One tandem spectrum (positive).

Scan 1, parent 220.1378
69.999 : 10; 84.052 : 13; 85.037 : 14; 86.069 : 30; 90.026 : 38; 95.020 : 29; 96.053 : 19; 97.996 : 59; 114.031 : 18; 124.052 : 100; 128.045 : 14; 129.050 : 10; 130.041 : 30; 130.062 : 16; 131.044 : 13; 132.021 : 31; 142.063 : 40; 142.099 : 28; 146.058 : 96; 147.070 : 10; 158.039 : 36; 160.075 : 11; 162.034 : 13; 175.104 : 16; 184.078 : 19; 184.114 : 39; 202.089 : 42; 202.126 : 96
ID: Losses from the precursor: H2O to 202.126. No formula scored well. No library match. RT 38 s.

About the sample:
Sample origin: Xerocomus spadiceus
Acquired on: impact HD
Setting: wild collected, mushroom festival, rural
Extract: methanol
Material: mushroom fruiting body tissue
Study: Mount Pisgah Mushrooms 2019 Samples
